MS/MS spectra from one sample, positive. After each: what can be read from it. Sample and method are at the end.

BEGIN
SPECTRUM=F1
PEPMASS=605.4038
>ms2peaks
165.092 -> 100 C10H13O2+
166.095 -> 16
137.096 -> 12 C9H13O+
140.068 -> 7
141.022 -> 5
205.120 -> 4
165.054 -> 4
179.106 -> 3
111.115 -> 3
133.087 -> 3
234.057 -> 3
487.281 -> 3
95.083 -> 3
206.133 -> 3
257.192 -> 3
231.102 -> 3
352.834 -> 3
429.363 -> 3
END
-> Tentative composition C35H57O8+. RT 279 s.

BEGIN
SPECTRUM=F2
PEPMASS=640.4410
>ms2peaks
165.092 -> 100 C10H13O2+
343.222 -> 24
166.096 -> 16
344.226 -> 11
321.240 -> 8
429.362 -> 7
167.094 -> 5
95.009 -> 5
430.376 -> 5
469.367 -> 5
342.120 -> 5 C15H20NO8+
141.019 -> 5 C6H5O4+
456.152 -> 4
341.122 -> 4 C16H21O8+
620.959 -> 4
202.069 -> 4
83.081 -> 4
121.067 -> 4
END
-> C35H62NO9+; most likely C35H58O9 as [M+NH4]+. No structure assigned. This scan alone may not settle the call. RT 281 s.

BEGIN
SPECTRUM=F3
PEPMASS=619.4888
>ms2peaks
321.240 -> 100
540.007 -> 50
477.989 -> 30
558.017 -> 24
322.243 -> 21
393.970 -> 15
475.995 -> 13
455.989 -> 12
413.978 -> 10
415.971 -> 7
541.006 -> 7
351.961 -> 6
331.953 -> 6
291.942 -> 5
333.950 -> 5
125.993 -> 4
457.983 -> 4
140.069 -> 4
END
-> Ion formula C36H68NaO6+; adduct and structure open. Much of the strong signal is not assigned to this ion. RT 284 s.

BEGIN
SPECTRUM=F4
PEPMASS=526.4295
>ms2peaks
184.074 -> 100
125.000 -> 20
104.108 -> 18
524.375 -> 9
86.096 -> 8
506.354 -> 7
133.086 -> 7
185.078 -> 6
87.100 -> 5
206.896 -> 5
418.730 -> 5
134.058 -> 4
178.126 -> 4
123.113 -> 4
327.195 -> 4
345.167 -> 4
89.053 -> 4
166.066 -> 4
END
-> Low-mass fragments fit 104.108 C5H14NO+, 86.096 C5H12N+. Often a marker: 104.108 (choline); isomers are possible. No formula scored well. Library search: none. RT 297 s.

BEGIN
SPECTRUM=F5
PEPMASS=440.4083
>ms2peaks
340.321 -> 100 C21H42NO2+
283.262 -> 55 C18H35O2+
155.015 -> 27
102.092 -> 26 C5H12NO+
300.288 -> 25
440.405 -> 19
341.326 -> 19
159.117 -> 12 C12H15+
109.101 -> 11 C8H13+
384.351 -> 11
84.084 -> 11
104.093 -> 11
149.077 -> 11
98.093 -> 10
133.107 -> 10
123.119 -> 10
272.197 -> 10
343.678 -> 10
END
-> Tentative composition C27H54NO3+. RT 308 s.

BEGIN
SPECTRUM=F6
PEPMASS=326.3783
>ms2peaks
326.378 -> 100 C22H48N+ (precursor)
186.223 -> 40 C12H28N+
184.205 -> 6
187.225 -> 4
204.913 -> 2
102.091 -> 1
280.877 -> 1
160.078 -> 1
111.052 -> 1
97.101 -> 1
324.744 -> 1
185.212 -> 1
END
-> [M]+ of C22H48N; a weak lead is Didecyl-dimethylammonium, CCCCCCCCCC[N+](C)(C)CCCCCCCCCC or something close to it. This scan alone may not settle the call. RT 319 s.
Candidates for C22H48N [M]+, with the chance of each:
- Didecyl-dimethylammonium, CCCCCCCCCC[N+](C)(C)CCCCCCCCCC: 0.52
- decyl-dimethyl-(8-methylnonyl)azanium, CCCCCCCCCC[N+](C)(C)CCCCCCCC(C)C: 0.04
- not listed: 0.44

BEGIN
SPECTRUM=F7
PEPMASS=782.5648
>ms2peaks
184.074 -> 100
373.212 -> 86 C17H35NaO5P+
146.982 -> 61 C2H5NaO4P+
599.501 -> 25 C37H68NaO4+
723.496 -> 23 C39H73NaO8P+ (loss of C3H9N)
578.520 -> 22
577.524 -> 19 C40H67NO+•
782.570 -> 19 C42H82NNaO8P+ (precursor)
357.286 -> 12
725.505 -> 12
598.484 -> 12
95.087 -> 11
600.508 -> 11 C33H72NNaO4P+
575.508 -> 10
721.479 -> 9
724.478 -> 8
85.106 -> 8
87.080 -> 8 C5H11O+
END
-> Tentative composition C42H82NNaO8P+. RT 326 s.

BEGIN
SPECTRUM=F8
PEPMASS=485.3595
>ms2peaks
485.359 -> 100 C29H50NaO4+ (precursor)
321.277 -> 16 C19H38NaO2+
218.156 -> 3
322.284 -> 3
197.085 -> 2
205.084 -> 2 C10H14NaO3+
165.091 -> 2 C10H13O2+
349.211 -> 2
137.097 -> 2 C9H13O+
166.095 -> 2
105.064 -> 2
187.077 -> 1
169.961 -> 1
147.073 -> 1
311.126 -> 1
164.045 -> 1
176.104 -> 1
283.114 -> 1
END
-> C29H50NaO4+; most likely C29H50O4 as [M+Na]+. No structure assigned. This ion alone may not settle the call. RT 334 s.

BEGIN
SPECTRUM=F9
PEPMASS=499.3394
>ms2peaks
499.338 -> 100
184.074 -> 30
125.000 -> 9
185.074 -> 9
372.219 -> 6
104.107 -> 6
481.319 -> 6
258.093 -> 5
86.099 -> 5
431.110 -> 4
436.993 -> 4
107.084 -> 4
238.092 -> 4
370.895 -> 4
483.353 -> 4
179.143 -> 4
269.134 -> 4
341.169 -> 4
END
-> Low-mass fragments fit 104.107 C5H14NO+. Often a marker: 104.107 (choline); isomers are possible. No formula scored well. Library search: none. RT 339 s.

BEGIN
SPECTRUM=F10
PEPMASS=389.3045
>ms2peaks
165.091 -> 100 C10H13O2+
166.095 -> 23
137.095 -> 17 C9H13O+
138.102 -> 4
105.071 -> 4
167.101 -> 4
109.102 -> 3
184.072 -> 3
165.051 -> 3
265.021 -> 3
159.119 -> 3
149.011 -> 3
122.073 -> 3
107.054 -> 2
143.855 -> 2
145.102 -> 2
131.075 -> 2
END
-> C25H41O3+; most likely C25H40O3 as [M+H]+. No structure assigned. RT 343 s.
Candidates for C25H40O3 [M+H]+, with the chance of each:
- CC(=O)C(C)CCCC(C)CCCC1(C)CCc2c(C)c(O)c(C)c(C)c2O1: 0.44
- CCCCCCCCCCC1(C)CCc2c(C)c(OC(C)=O)c(C)c(C)c2O1: 0.04
- not listed: 0.52

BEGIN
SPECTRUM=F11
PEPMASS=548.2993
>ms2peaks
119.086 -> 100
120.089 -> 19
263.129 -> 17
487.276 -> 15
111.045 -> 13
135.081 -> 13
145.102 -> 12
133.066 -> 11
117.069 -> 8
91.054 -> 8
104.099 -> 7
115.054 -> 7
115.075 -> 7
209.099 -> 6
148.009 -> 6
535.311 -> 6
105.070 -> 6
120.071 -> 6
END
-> Low-mass fragments fit 145.102 C11H13+, 135.081 C9H11O+, 119.086 C9H11+, 115.054 C9H7+, 111.045 C6H7O2+, 105.070 C8H9+, 91.054 C7H7+. No formula scored well. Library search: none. RT 348 s.

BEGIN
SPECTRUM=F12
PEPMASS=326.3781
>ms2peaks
326.377 -> 100 C22H48N+ (precursor)
186.221 -> 50 C12H28N+
187.218 -> 8
184.203 -> 8
179.143 -> 7
95.084 -> 7
204.021 -> 7
END
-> [M]+ of C22H48N; a weak lead is Didecyl-dimethylammonium, CCCCCCCCCC[N+](C)(C)CCCCCCCCCC or something close to it. This scan alone may not settle the call. RT 350 s.
Candidates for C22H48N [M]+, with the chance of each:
- Didecyl-dimethylammonium, CCCCCCCCCC[N+](C)(C)CCCCCCCCCC: 0.55
- decyl-dimethyl-(8-methylnonyl)azanium, CCCCCCCCCC[N+](C)(C)CCCCCCCC(C)C: 0.04
- not listed: 0.41

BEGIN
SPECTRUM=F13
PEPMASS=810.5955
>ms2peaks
184.074 -> 100 C5H15NO4P+
146.982 -> 42
810.593 -> 16 C46H85NO8P+ (precursor)
605.548 -> 15 C39H73O4+
185.077 -> 12
626.584 -> 12
86.095 -> 11
164.993 -> 10
628.536 -> 10
751.528 -> 9 C43H76O8P+ (loss of C3H9N)
627.537 -> 8 C41H71O4+
808.561 -> 8
750.572 -> 8
486.361 -> 7 C30H48NO4+
749.494 -> 7
751.357 -> 6
265.243 -> 6
352.752 -> 6
END
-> Tentative composition C46H85NO8P+. RT 371 s.

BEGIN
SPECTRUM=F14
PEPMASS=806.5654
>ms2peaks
184.073 -> 100 C5H15NO4P+
146.981 -> 69
747.496 -> 28 C43H72O8P+ (loss of C3H9N)
624.510 -> 23
623.496 -> 21
627.525 -> 20
185.076 -> 18
605.561 -> 15
749.506 -> 14
751.523 -> 13
748.498 -> 12
806.570 -> 12 C46H81NO8P+ (precursor)
625.519 -> 12
164.995 -> 11 C4H6O5P+
626.590 -> 11 C42H76NO2+
601.510 -> 10
750.582 -> 10 C44H81NO6P+ (loss of C2O2)
626.534 -> 10
END
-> C46H81NO8P+; most likely C46H80NO8P as [M+H]+. No structure assigned. RT 377 s.

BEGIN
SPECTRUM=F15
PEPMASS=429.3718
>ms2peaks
165.092 -> 100 C10H13O2+
137.096 -> 13 C9H13O+
166.096 -> 10
205.124 -> 10
179.108 -> 6
95.085 -> 4
109.101 -> 3
163.075 -> 3
190.105 -> 3
193.066 -> 3
174.133 -> 2
206.125 -> 2
151.146 -> 2
219.141 -> 2
138.102 -> 2
127.111 -> 2
END
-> Ion formula C29H49O2+; adduct and structure open. This scan alone may not settle the call. RT 396 s.

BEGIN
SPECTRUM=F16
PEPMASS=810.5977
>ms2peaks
184.075 -> 100 C5H15NO4P+
146.982 -> 47
125.001 -> 14 C2H6O4P+
810.598 -> 13 C46H85NO8P+ (precursor)
185.075 -> 12
751.531 -> 12 C43H76O8P+ (loss of C3H9N)
627.529 -> 11
605.541 -> 10
750.587 -> 10
749.488 -> 10
626.497 -> 8
626.581 -> 8
86.095 -> 8
753.518 -> 7
808.574 -> 7
606.544 -> 7 C38H72NO4+
627.473 -> 6 C36H68O6P+
627.587 -> 6 C39H80O3P+
END
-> Likely the lipid PC 38:4 (C46H84NO8P, [M+H]+). RT 396 s.

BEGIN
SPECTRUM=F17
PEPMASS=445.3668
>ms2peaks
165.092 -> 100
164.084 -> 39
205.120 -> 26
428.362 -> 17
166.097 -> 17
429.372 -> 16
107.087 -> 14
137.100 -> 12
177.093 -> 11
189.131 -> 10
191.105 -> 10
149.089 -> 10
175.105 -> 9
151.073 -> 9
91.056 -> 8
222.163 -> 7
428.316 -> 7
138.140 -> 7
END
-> Ion formula C29H49O3+; adduct and structure open. RT 398 s.

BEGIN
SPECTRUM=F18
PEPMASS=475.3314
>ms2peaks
258.185 -> 100 C17H24NO+
259.191 -> 22
275.152 -> 13
228.137 -> 7
242.152 -> 6
216.137 -> 4
188.108 -> 4 C12H14NO+
218.157 -> 4
215.133 -> 4
229.142 -> 4
276.158 -> 4
260.193 -> 3
189.120 -> 3
230.152 -> 3
243.161 -> 3
214.121 -> 3
202.119 -> 2
277.155 -> 2
END
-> Tentative composition C31H43N2O2+. This scan alone may not settle the call. RT 403 s.

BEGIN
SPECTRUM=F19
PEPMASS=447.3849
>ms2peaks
165.092 -> 100 C10H13O2+
166.093 -> 13
137.098 -> 12
205.122 -> 9 C13H17O2+
445.333 -> 9
203.149 -> 7
138.100 -> 7
123.146 -> 6
216.114 -> 6
147.099 -> 6
149.104 -> 5
217.122 -> 5 C14H17O2+
121.108 -> 5
151.070 -> 5
171.101 -> 5
173.131 -> 5
179.106 -> 5 C11H15O2+
177.094 -> 5
END
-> C29H51O3+; most likely C29H50O3 as [M+H]+. No structure assigned. This scan alone may not settle the call. RT 405 s.
Candidates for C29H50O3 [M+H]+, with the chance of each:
- Cc1c(C)c2c(c(C)c1O)CCC(C)(CCCC(C)CC(O)CC(C)CCCC(C)C)O2: 0.19
- 13-hydroxy-alpha-tocopherol, Cc1c(C)c2c(c(C)c1O)CCC(C)(CCCC(C)CCCC(C)CCCC(C)CO)O2: 0.07
- Cc1c(C)c2c(c(C)c1O)CCC(C)(CCCC(C)CCCC(C)CCC(O)C(C)C)O2: 0.05
- Cc1c(C)c2c(c(C)c1O)CCC(C)(CCCC(C)CCCC(C)CCCC(C)(C)O)O2: 0.05
- not listed: 0.64

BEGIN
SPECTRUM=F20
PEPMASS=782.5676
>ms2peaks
184.074 -> 100 C5H15NO4P+
146.984 -> 38 C4H4O4P+
577.507 -> 10
723.498 -> 9 C41H72O8P+ (loss of C3H9N)
185.078 -> 9
578.513 -> 7 C36H68NO4+
147.981 -> 6
597.482 -> 6
721.466 -> 6
725.504 -> 6
780.546 -> 5
721.390 -> 5
109.101 -> 4 C8H13+
465.233 -> 4
93.070 -> 4 C7H9+
98.980 -> 4
264.268 -> 4 C18H34N+
164.992 -> 4
END
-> Likely the lipid PC 36:4 (C44H80NO8P, [M+H]+). RT 406 s.

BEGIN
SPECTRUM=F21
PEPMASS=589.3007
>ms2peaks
301.155 -> 100 C17H21N2O3+
302.161 -> 23
299.139 -> 13 C17H19N2O3+
587.552 -> 10
303.157 -> 6
274.164 -> 4
415.375 -> 4
300.142 -> 4
158.969 -> 4
225.093 -> 3
576.413 -> 3
242.147 -> 3
288.141 -> 3
521.273 -> 3
264.120 -> 3
393.322 -> 3
554.363 -> 3
289.153 -> 3
END
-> C33H41N4O6+; most likely C33H40N4O6 as [M+H]+. No structure assigned. RT 409 s.
Candidates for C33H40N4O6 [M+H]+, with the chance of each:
- CCC1=C(C)C(=Cc2[nH]c(Cc3[nH]c(C=C4NC(=O)C(CC)=C4C)c(C)c3CCC(=O)O)c(CCC(=O)O)c2C)NC1=O: 0.25
- CCC1=C(C)C(=Cc2[nH]c(Cc3[nH]c(C=C4NC(=O)C(C)=C4CC)c(C)c3CCC(=O)O)c(CCC(=O)O)c2C)NC1=O: 0.20
- CCC1=C(C)C(=O)N=C1Cc1[nH]c(Cc2[nH]c(CC3=NC(=O)C(C)=C3CC)c(C)c2CCC(=O)O)c(CCC(=O)O)c1C: 0.06
- CCC1=C(C)C(=O)NC1=Cc1[nH]c(Cc2[nH]c(CC3=NC(=O)C(C)=C3CC)c(CCC(=O)O)c2C)c(C)c1CCC(=O)O: 0.04
- not listed: 0.45

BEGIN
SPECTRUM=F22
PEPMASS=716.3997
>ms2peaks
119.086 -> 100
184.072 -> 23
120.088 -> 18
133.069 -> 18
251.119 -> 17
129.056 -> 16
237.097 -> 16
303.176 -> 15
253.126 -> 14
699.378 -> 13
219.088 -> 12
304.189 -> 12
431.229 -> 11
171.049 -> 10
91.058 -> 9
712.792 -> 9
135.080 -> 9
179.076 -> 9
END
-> Precursor loses NH3 to 699.378. Low-mass fragments fit 119.086 C9H11+. No formula scored well. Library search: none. RT 412 s.

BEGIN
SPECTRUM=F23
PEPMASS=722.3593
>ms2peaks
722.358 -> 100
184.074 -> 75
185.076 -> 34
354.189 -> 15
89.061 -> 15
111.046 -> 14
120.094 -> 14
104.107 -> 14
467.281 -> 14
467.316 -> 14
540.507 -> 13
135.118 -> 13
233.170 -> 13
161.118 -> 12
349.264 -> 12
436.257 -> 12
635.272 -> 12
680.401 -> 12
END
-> Low-mass fragments fit 104.107 C5H14NO+, 89.061 C4H9O2+. Often a marker: 104.107 (choline), 89.061 (polyethylene glycol unit); isomers are possible. No formula scored well. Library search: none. RT 413 s.

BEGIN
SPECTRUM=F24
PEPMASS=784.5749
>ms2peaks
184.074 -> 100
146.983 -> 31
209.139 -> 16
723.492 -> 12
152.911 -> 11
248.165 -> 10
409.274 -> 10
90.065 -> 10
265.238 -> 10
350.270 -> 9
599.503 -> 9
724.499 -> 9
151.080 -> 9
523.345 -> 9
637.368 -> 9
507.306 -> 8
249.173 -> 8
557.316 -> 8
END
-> Tentative composition C42H82NNaO8P+. The selected precursor is its M+2 isotope peak. RT 438 s.

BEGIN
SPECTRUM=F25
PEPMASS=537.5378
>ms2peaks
282.281 -> 100 C18H36NO+
281.298 -> 20
283.283 -> 18
299.307 -> 7 C18H39N2O+
229.060 -> 6
284.283 -> 6
303.152 -> 6
283.325 -> 5
178.129 -> 5
308.113 -> 5
268.270 -> 4
489.075 -> 4
251.129 -> 4
301.300 -> 4
537.534 -> 4 C34H69N2O2+ (precursor)
299.274 -> 3
300.315 -> 3
END
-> [M+H]+ of C34H68N2O2; a weak lead is N-[2-(hexadecanoylamino)ethyl]hexadecanamide, CCCCCCCCCCCCCCCC(=O)NCCNC(=O)CCCCCCCCCCCCCCC or something close to it. This scan alone may not settle the call. RT 447 s.
Candidates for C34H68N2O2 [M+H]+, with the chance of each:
- N-[2-(hexadecanoylamino)ethyl]hexadecanamide, CCCCCCCCCCCCCCCC(=O)NCCNC(=O)CCCCCCCCCCCCCCC: 0.68
- not listed: 0.32

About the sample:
Source: Mus musculus
Mass spectrometer: impact
Run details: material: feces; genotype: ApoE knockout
Project: ApoE-Knockout Mice Hypoxia Antibiotics
Tags: Fecal, Mouse, Hypoxia
Repository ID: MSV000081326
